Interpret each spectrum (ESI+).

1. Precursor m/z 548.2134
85.029  5% C4H5O2+ | 105.035  24% C7H5O+ | 224.109  100% C15H14NO+ | 225.113  17% | 242.118  49% C15H16NO2+ | 243.122  7% | 545.208  5% | 545.332  5% | 546.350  7% | 548.212  6% C27H34NO11+ (precursor).
Call: Tentative composition C27H34NO11+. A better scan would help confirm this. Estimated probability 0.81. Observed at 187 s.

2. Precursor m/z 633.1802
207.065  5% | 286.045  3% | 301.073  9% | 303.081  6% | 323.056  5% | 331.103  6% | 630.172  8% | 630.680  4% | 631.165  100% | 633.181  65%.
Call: Composition C28H34NaO15+; not identified further. Observed at 173 s.

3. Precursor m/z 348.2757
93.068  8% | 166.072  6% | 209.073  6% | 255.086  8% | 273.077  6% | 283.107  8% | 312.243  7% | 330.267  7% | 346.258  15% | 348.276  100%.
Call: Tentative composition C18H38NO5+. The call may need more than this one scan. Observed at 159 s.

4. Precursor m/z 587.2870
86.096  12% C5H12N+ | 120.081  43% C8H10N+ | 146.061  12% C9H8NO+ | 188.145  43% C13H18N+ | 232.158  17% | 417.178  19% C20H25N4O6+ | 502.197  62% C28H28N3O6+ (C5H11N lost) | 503.202  20% | 570.262  12% C33H36N3O6+ (NH3 lost) | 587.288  100% C33H39N4O6+ (precursor).
Call: Likely formula C33H38N4O6 ([M+H]+, ion C33H39N4O6+). Likely class: Carboxylic acids and derivatives. Estimated probability 0.85. Observed at 180 s.

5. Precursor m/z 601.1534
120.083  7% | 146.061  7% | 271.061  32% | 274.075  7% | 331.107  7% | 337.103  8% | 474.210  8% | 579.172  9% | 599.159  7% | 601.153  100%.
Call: Tentative composition C27H30NaO14+. Observed at 166 s.

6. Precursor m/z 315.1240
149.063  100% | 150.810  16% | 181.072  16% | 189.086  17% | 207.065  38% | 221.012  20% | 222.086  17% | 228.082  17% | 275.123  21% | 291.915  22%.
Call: Tentative composition C18H19O5+. A better scan would help confirm this. Much of the strong signal is not assigned to this ion. Observed at 187 s.

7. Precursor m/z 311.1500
85.029  21% C4H5O2+ | 98.969  14% | 121.101  70% C9H13+ | 149.098  100% C10H13O+ | 161.133  14% C12H17+ | 167.111  18% | 263.015  15% | 269.086  16% | 293.141  15% C16H21O5+ (H2O lost) | 311.149  61%.
Call: Tentative composition C16H23O6+. Estimated probability 0.79. Observed at 191 s.

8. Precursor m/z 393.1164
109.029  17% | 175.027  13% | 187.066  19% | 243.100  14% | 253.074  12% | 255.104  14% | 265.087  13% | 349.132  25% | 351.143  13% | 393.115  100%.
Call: Tentative composition C17H22NaO9+. A better scan would help confirm this. Observed at 162 s.

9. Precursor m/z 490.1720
105.034  19% C7H5O+ | 177.057  4% | 224.109  100% C15H14NO+ | 225.112  14% | 242.119  50% C15H16NO2+ | 243.124  6% | 259.099  3% | 488.117  6%.
Call: Likely formula C24H27NO10 ([M+H]+, ion C24H28NO10+). Estimated probability 0.77. Observed at 189 s.
Candidates for C24H27NO10 [M+H]+, with the chance of each: 0.19 O=C(O)CC(=O)OCC1OC(OC(CNC(=O)c2ccccc2)c2ccccc2)C(O)C(O)C1O (in silico) | 0.81 not listed

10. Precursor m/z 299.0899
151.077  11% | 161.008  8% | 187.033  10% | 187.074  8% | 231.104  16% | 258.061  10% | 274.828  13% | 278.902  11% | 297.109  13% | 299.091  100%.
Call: Tentative composition C15H16NaO5+. A better scan would help confirm this. Observed at 179 s.

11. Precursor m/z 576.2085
121.066  17% C8H9O+ | 145.024  11% | 177.056  73% C10H9O3+ | 206.086  8% | 328.157  100% C19H22NO4+ | 329.155  20% C23H21O2+ | 349.138  14% C11H25O12+ | 573.245  10% | 573.275  10% | 576.210  92% C28H34NO12+ (precursor).
Call: Likely formula C28H33NO12 ([M+H]+, ion C28H34NO12+). A better scan would help confirm this. Estimated probability 0.81. Observed at 184 s.

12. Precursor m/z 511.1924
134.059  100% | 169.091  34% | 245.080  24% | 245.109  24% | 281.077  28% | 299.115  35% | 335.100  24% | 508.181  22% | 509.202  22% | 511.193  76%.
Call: Tentative composition C26H32NaO9+. A better scan would help confirm this. Observed at 163 s.

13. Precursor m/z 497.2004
193.166  4% | 207.069  4% | 283.058  4% | 290.058  4% | 411.192  5% | 453.212  34% C21H34NaO9+ (CO2 lost) | 454.204  6% | 494.185  6% | 495.165  6% | 497.201  100% C22H34NaO11+ (precursor).
Call: Likely formula C22H34O11 ([M+Na]+, ion C22H34NaO11+). Another ion of the same compound would help confirm this. Estimated probability 0.82. Observed at 167 s.

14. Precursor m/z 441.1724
99.045  6% C5H7O2+ | 258.109  13% | 259.098  5% | 289.053  5% C9H14NaO9+ | 355.173  4% C16H28NaO7+ (C3H2O3 lost) | 397.186  12% C18H30NaO8+ (CO2 lost) | 423.155  6% | 439.159  8% | 439.225  6% | 441.174  100% C19H30NaO10+ (precursor).
Call: Tentative composition C19H30NaO10+. A better scan would help confirm this. Estimated probability 0.86. Observed at 162 s.

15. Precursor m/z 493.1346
145.030  19% C9H5O2+ | 175.042  17% | 177.055  100% C10H9O3+ | 178.058  15% | 207.065  12% C11H11O4+ | 229.086  11% C14H13O3+ | 245.081  59% C14H13O4+ | 246.086  13% | 273.078  11% C15H13O5+ | 493.139  17% C23H25O12+ (precursor).
Call: Tentative composition C23H25O12+. Estimated probability 0.73. Observed at 177 s.

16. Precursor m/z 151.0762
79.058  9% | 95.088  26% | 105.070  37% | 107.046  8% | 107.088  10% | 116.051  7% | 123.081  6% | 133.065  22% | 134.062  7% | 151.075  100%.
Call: Likely formula C9H10O2 ([M+H]+, ion C9H11O2+). Observed at 164 s.

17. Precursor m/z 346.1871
121.103  26% C9H13+ | 125.061  24% C7H9O2+ | 151.076  90% C9H11O2+ | 161.135  23% | 169.087  100% C9H13O3+ | 207.139  66% C13H19O2+ | 225.144  48% | 226.154  24% | 271.061  27% | 346.186  55% C16H28NO7+ (precursor).
Call: Tentative composition C16H28NO7+. Estimated probability 0.80. Observed at 164 s.

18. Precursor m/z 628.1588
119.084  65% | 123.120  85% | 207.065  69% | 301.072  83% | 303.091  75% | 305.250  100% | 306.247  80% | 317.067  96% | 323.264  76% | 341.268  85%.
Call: Unknown. Observed at 175 s.

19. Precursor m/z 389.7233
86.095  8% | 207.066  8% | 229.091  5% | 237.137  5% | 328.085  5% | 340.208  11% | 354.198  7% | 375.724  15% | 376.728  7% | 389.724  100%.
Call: No confident match or formula. Observed at 182 s.

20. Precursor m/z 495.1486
85.027  6% C2H6NaO2+ | 178.059  6% | 207.064  16% | 209.157  5% | 227.164  6% | 391.097  6% | 409.113  53% | 410.114  11% | 453.209  6% | 495.147  100% C21H28NaO12+ (precursor).
Call: Tentative composition C21H28NaO12+. Estimated probability 0.57. Observed at 173 s.
Candidates for C21H28O12 [M+Na]+, with the chance of each: 0.10 COc1cc(C=CC(=O)OCC2OC(OC(C)(C)C(=O)O)C(O)C(O)C2O)cc(OC)c1O | 0.90 not listed

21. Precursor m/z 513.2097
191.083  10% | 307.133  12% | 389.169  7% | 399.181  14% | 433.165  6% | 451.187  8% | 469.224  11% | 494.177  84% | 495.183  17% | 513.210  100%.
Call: Composition C26H34NaO9+; not identified further. A better scan would help confirm this. Observed at 186 s.

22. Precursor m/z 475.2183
87.044  22% C4H7O2+ | 123.119  30% | 127.039  38% C6H7O3+ | 145.050  20% C6H9O4+ | 159.028  16% | 191.143  20% C13H19O+ | 209.158  27% | 227.166  100% C13H23O3+ | 228.166  18% | 231.052  19% C9H11O7+.
Call: Likely formula C22H34O11 ([M+H]+, ion C22H35O11+). Estimated probability 0.84. Observed at 167 s.

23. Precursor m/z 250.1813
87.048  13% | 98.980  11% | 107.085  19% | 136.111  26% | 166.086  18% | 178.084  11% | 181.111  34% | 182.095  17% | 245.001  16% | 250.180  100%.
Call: Tentative composition C15H24NO2+. Observed at 177 s.

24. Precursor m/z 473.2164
95.050  12% C6H7O+ | 207.064  16% C11H11O4+ | 209.155  19% C13H21O2+ | 369.211  19% C23H29O4+ | 413.196  13% C24H29O6+ (C2H4O2 lost) | 427.217  26% C25H31O6+ (CH2O2 lost) | 428.220  16% | 455.212  20% C26H31O7+ (H2O lost) | 471.159  17% | 473.216  100% C26H33O8+ (precursor).
Call: Tentative composition C26H33O8+. Estimated probability 0.77. Observed at 188 s.
Candidates for C26H32O8 [M+H]+, with the chance of each: 0.14 berkeleyacetal A, COC(=O)C12C(=O)C(C)OC3OC(=O)C(C)(CC4C(C)=C5CC(=O)OC(C)(C)C5=CCC41C)C32 | 0.07 Chrysogenolide H, COC(=O)C1(C)OC2OC(=O)C3C2C(C)(CC2C(C)=C4CC(=O)OC(C)(C)C4=CCC23C)C1=O | 0.07 CC1(C)OC2CC(=O)OCC23C1CC(O)C1(C)C3CCC2(C)C(c3ccoc3)OC(=O)C3OC321 | 0.72 not listed

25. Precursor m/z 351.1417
127.001  24% C3H4NaO4+ | 127.037  7% C4H8NaO3+ | 247.132  69% | 248.136  9% | 261.066  5% | 265.142  19% C13H22NaO4+ (C3H2O3 lost) | 329.062  6% | 349.143  16% | 349.277  6% | 351.143  100% C16H24NaO7+ (precursor).
Call: Likely formula C16H24O7 ([M+Na]+, ion C16H24NaO7+). Estimated probability 0.83. Observed at 163 s.

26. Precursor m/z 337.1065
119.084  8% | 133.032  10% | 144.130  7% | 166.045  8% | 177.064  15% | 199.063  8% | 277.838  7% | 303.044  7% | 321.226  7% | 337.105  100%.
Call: Tentative composition C18H18NaO5+. A better scan would help confirm this. Observed at 168 s.

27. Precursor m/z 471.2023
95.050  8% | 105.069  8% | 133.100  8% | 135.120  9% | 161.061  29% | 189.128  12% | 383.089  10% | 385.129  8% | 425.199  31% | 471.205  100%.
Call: Tentatively Limonin, CC1(C)OC2CC(=O)OCC23C1CC(=O)C1(C)C3CCC2(C)C(c3ccoc3)OC(=O)C3OC321 (C26H30O8, [M+H]+). Observed at 163 s.

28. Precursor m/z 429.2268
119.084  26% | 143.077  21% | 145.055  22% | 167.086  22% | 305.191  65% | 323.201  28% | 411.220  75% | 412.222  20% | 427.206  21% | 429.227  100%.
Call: Tentative composition C25H33O6+. A better scan would help confirm this. Observed at 186 s.

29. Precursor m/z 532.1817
167.070  44% C9H11O3+ | 177.054  35% C10H9O3+ | 201.060  54% C5H13O8+ | 245.079  30% | 285.072  37% | 335.092  49% C20H15O5+ | 367.117  72% C21H19O6+ | 385.129  70% C21H21O7+ | 447.125  100% | 489.137  49%.
Call: Tentative composition C26H30NO11+. Estimated probability 0.57. Observed at 176 s.

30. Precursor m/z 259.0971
201.053  6% | 203.068  4% | 205.052  8% C11H9O4+ (C4H6 lost) | 217.052  9% C12H9O4+ (C3H6 lost) | 227.072  10% C14H11O3+ (CH4O lost) | 229.050  28% C13H9O4+ (C2H6 lost) | 229.087  5% C14H13O3+ (CH2O lost) | 230.056  4% | 244.075  6% | 259.098  100% C15H15O4+ (precursor).
Call: Likely formula C15H14O4 ([M+H]+, ion C15H15O4+). A better scan would help confirm this. Estimated probability 0.80. Observed at 176 s.
Candidates, with the chance of each: 0.06 4-(7-methoxy-2-oxochromen-8-yl)-2-methylbut-2-enal, COc1ccc2ccc(=O)oc2c1CC=C(C)C=O as [M+H]+ | 0.04 2-(7-methoxy-2-oxochromen-8-yl)-3-methylbut-2-enal, COc1ccc2ccc(=O)oc2c1C(C=O)=C(C)C as [M+H]+ | 0.03 C=C(C)C(O)Cc1c(O)c(OC)cc2ccc(=O)oc12 as [M+H-H2O]+ | 0.03 Murrayone, C=C(C)C(=O)Cc1c(OC)ccc2ccc(=O)oc12 as [M+H]+ | 0.84 not listed

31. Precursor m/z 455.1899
207.137  3% | 229.090  3% | 309.136  4% C16H21O6+ | 351.144  5% | 352.154  3% | 369.154  75% | 370.157  12% | 434.660  3% | 453.203  3% | 455.190  100% C20H32NaO10+ (precursor).
Call: Tentative composition C20H32NaO10+. Estimated probability 0.69. Observed at 190 s.

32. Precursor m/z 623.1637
127.038  11% C6H7O3+ | 145.050  8% C6H9O4+ | 175.040  20% C10H7O3+ | 207.066  77% C11H11O4+ | 208.070  11% | 317.067  100% C16H13O7+ | 318.070  20% | 321.243  10% | 369.125  9% | 623.170  13% C28H31O16+ (precursor).
Call: Tentatively COc1cc(-c2oc3cc(O)cc(O)c3c(=O)c2OC2OC(COC(=O)CC(C)(O)CC(=O)O)C(O)C(O)C2O)ccc1O or a related isomer (C28H30O16, [M+H]+). Estimated probability 0.52. Observed at 183 s.
Candidates for C28H30O16 [M+H]+, with the chance of each: 0.23 COc1cc(-c2oc3cc(O)cc(O)c3c(=O)c2OC2OC(COC(=O)CC(C)(O)CC(=O)O)C(O)C(O)C2O)ccc1O | 0.77 not listed

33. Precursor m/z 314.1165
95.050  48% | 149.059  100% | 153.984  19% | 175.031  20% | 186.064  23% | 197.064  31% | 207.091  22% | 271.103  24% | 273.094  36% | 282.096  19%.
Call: No confident match or formula. Observed at 160 s.

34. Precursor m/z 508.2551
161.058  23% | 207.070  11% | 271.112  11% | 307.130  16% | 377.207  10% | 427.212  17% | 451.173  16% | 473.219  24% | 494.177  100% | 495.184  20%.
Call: Tentative composition C26H38NO9+. A better scan would help confirm this. Much of the strong signal is not assigned to this ion. Observed at 186 s.

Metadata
Organism or sample type: Citrus sinensis
MS platform: maXis 4G
Preparation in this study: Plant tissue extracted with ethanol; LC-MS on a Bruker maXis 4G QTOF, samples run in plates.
Health: Survivor
Material: Leaf
Genotype: rootstock: Swingle
Strain: Hamlin
Hlb disease rating: 1
Project: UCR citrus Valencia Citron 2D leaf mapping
